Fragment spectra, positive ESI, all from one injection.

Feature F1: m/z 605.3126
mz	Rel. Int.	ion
147.0212	4	C5H8O3P+
147.1176	3	C11H15+
161.0969	1
165.0318	4
210.9915	2	C5H9O5P2+
213.0677	1
225.0675	2	C11H14O3P+
229.0033	3	C5H11O6P2+
269.1305	2	C14H22O3P+
279.1131	2
305.0333	2	C11H15O6P2+
335.1781	1
337.1953	1
361.0968	6	C15H23O6P2+
361.1955	1
399.1493	7	C19H29O5P2+
417.1593	41	C19H31O6P2+
473.2224	12
570.4606	1
605.3156	100	C33H51O6P2+ precursor
Assignment: Ion C33H51O6P2+, likely [M+H]+ of C33H50O6P2; structure open. (p = 0.73). Elutes at 4.7 min.
Candidates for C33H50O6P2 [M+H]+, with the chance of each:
Bis (2,4-di-tert-butylphenyl) pentaerythritol diphosphite, CC(C)(C)c1ccc(OP2OCC3(CO2)COP(Oc2ccc(C(C)(C)C)cc2C(C)(C)C)OC3)c(C(C)(C)C)c1, p=30%
CC(C)(C)c1cccc(C(C)(C)C)c1OP1OCC2(CO1)COP(Oc1c(C(C)(C)C)cccc1C(C)(C)C)OC2, p=11%
CC(C)Cc1ccc(OP2OCC3(COP(Oc4ccc(C(C)(C)C)cc4CC(C)C)OC3)CO2)c(C(C)(C)C)c1, p=8%
not listed, p=51%

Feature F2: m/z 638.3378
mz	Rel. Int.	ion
215.1436	5	C15H19O+
223.0521	9	C11H12O3P+
241.0631	2
241.1957	2
243.1750	2
271.2061	12	C19H27O+
279.1149	12	C15H20O3P+
297.1256	2
335.1774	18	C19H28O3P+
397.0611	5	C17H19O7P2+
433.1547	4
453.1222	18	C21H27O7P2+
509.1838	48	C25H35O7P2+
565.2460	53	C29H43O7P2+ (loss of C4H11N)
619.3257	4
621.3082	100	C33H51O7P2+ (loss of NH3)
622.3613	10
622.5737	2
622.7293	3
622.7686	4
622.9342	9
623.1292	8
623.3178	6
623.5251	5
638.3347	12	C33H54NO7P2+ precursor
Assignment: Best ion formula, uncertain: C33H54NO7P2+. (p = 0.59). Elutes at 4.7 min.
Candidates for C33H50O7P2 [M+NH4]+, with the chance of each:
CC(C)(C)c1ccc(OP2OCC3(CO2)COP(=O)(Oc2ccc(C(C)(C)C)cc2C(C)(C)C)OC3)c(C(C)(C)C)c1, p=39%
not listed, p=61%

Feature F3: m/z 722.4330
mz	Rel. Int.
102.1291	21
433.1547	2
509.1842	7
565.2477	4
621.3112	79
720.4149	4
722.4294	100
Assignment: Formula candidates: C35H64NO14+ (70% of fragment height). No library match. Elutes at 4.8 min.

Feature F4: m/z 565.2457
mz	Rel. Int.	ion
147.0206	1
193.0411	1
215.1442	3	C15H19O+
223.0518	18	C11H12O3P+
241.0620	3	C11H14O4P+
271.2065	7	C19H27O+
279.1143	11
297.1273	3
335.1788	5
397.0609	4	C17H19O7P2+
453.1239	18	C21H27O7P2+
509.1858	66	C25H35O7P2+ (loss of C4H8)
565.2474	100	C29H43O7P2+ precursor
Assignment: Best ion formula, uncertain: C29H43O7P2+. (p = 0.58). Elutes at 4.8 min.

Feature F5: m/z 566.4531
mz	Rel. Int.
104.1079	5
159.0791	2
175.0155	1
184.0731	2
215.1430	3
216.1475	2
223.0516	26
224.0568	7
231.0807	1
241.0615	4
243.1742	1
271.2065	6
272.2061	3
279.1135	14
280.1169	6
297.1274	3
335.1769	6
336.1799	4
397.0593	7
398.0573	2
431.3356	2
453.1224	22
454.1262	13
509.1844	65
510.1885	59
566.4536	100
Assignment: Best ion formula, uncertain: C30H65NO6P+. Elutes at 4.8 min.

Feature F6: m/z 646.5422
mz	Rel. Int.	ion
159.1158	2
223.0521	4
224.0547	2
253.1944	9	C19H25+
254.2024	4
271.2055	8	C19H27O+
279.1147	3
280.1180	2
307.2422	5	C23H31+
325.2526	5	C23H33O+
335.2368	12	C24H31O+
341.2475	2
353.2473	75	C24H33O2+
371.2581	94
389.2683	100	C24H37O4+
453.1219	4
454.1272	7
509.1856	7
510.1886	20
566.2518	7
611.5018	6	C40H67O4+ (loss of H2O + NH3)
622.3133	18
629.5132	9	C40H69O5+ (loss of NH3)
646.5393	37	C40H72NO5+ precursor
Assignment: Best ion formula, uncertain: C40H72NO5+. (p = 0.65). Elutes at 4.9 min.

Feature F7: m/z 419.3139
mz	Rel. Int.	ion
57.0716	11
71.0863	29	C5H11+
85.1010	9	C6H13+
127.1486	10	C9H19+
149.0234	100	C8H5O3+
167.0349	5	C8H7O4+
253.1949	8
271.2041	3
275.1614	24
293.1745	11	C17H25O4+
307.2423	3
335.2378	5	C24H31O+ (loss of C2H12O3)
353.2321	4
353.2487	19	C24H33O2+ (loss of C2H10O2)
371.2580	33	C24H35O3+ (loss of C2H8O)
372.0198	3
389.2703	36	C24H37O4+ (loss of C2H6)
389.3626	13
402.3439	3
419.3143	87	C26H43O4+ precursor
Assignment: Best ion formula, uncertain: C26H43O4+. Class: Benzene and substituted derivatives. (p = 0.84). Elutes at 4.9 min.
Candidates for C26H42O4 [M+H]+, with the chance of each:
Diisononyl phthalate, CC(C)CCCCCCOC(=O)c1ccccc1C(=O)OCCCCCCC(C)C, p=7%
Octyl decyl phthalate, CCCCCCCCCCOC(=O)c1ccccc1C(=O)OCCCCCCCC, p=4%
not listed, p=89%

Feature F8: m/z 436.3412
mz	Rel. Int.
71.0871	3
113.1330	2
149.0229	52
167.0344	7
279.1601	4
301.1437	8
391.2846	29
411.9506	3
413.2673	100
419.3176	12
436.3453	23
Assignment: The ion is C26H46NO4+. This scan alone may not settle the call. Elutes at 5.0 min.

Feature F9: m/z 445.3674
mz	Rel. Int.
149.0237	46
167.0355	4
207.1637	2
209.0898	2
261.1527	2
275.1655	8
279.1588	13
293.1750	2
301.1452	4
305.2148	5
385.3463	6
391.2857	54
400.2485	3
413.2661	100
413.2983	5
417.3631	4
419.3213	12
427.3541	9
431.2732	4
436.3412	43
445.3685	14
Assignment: The ion is C29H49O3+. This scan alone may not settle the call. Some main peaks are unassigned, so the spectrum may be mixed. Elutes at 5.0 min.

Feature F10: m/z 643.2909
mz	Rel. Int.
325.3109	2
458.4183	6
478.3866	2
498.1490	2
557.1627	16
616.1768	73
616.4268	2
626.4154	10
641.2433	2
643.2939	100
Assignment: Best ion formula, uncertain: C33H50NaO7P2+. This scan alone may not settle the call. Some main peaks are unassigned, so the spectrum may be mixed. Elutes at 5.0 min.

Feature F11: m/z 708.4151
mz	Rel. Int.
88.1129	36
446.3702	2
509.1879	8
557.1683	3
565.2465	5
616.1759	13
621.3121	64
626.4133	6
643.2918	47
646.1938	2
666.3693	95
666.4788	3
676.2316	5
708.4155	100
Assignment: Mass differences fit C3H6 to 666.3693. By mass alone: 88.1129 C5H14N+. Formula: undetermined. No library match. Elutes at 5.0 min.

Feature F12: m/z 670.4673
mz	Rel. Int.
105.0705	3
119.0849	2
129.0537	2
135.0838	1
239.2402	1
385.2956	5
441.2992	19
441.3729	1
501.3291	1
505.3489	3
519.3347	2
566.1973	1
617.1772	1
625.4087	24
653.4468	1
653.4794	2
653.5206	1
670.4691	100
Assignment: Mass differences fit C2H7N to 625.4087. By mass alone: 119.0849 C9H11+, 105.0705 C8H9+. Formula: undetermined. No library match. Elutes at 5.0 min.

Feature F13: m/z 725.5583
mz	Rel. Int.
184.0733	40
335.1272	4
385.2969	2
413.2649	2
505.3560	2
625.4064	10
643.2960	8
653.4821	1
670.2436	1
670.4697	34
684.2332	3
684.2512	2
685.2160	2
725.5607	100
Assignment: Best ion formula, uncertain: C41H78N2O6P+. This scan alone may not settle the call. Elutes at 5.0 min.

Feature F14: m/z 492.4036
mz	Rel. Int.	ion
102.1279	18
284.2937	14	C18H38NO+
307.1079	4
354.3730	100	C23H48NO+
363.1764	7
419.2317	5
475.2957	7
492.4009	9	C30H54NO4+ precursor
Assignment: Best ion formula, uncertain: C30H54NO4+. This scan alone may not settle the call. (p = 0.89). Elutes at 5.1 min.

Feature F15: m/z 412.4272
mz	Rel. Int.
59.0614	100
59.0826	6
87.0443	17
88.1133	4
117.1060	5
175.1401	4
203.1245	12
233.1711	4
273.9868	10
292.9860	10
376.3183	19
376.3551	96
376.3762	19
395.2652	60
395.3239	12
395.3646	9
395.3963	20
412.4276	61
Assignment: By mass alone: 87.0443 C4H7O2+, 59.0614 C2H7N2+. Formula: undetermined. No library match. Elutes at 5.1 min.

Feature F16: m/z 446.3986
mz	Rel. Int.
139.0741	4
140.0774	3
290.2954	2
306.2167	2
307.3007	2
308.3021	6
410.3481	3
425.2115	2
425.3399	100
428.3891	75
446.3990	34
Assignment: Best ion formula, uncertain: C29H52NO2+. This scan alone may not settle the call. Elutes at 5.1 min.

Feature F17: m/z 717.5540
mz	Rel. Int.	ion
125.0012	1
164.1061	1
184.0728	43	C5H15NO4P+
425.3379	4
428.3898	21
446.2507	1
446.3843	16
616.1773	7
617.1787	2
717.5541	100	C39H78N2O7P+ precursor
Assignment: Best ion formula, uncertain: C39H78N2O7P+. This scan alone may not settle the call. (p = 0.71). Elutes at 5.1 min.

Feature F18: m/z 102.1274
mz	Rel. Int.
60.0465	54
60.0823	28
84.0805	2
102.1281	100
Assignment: Best ion formula, uncertain: C6H16N+. Elutes at 5.2 min.

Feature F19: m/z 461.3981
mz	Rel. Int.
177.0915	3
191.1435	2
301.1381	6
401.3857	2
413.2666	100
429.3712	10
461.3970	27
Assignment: Best ion formula, uncertain: C30H53O3+. This scan alone may not settle the call. Some main peaks are unassigned, so the spectrum may be mixed. Elutes at 5.2 min.

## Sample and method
Species: Mus musculus
Study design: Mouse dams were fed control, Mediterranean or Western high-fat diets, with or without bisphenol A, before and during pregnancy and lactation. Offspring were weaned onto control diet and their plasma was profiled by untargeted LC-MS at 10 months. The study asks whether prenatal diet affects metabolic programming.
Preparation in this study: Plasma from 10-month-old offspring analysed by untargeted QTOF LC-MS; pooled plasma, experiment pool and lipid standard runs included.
Treatment: maternal control diet, no BPA
Material: plasma
Time: 10 months
Project: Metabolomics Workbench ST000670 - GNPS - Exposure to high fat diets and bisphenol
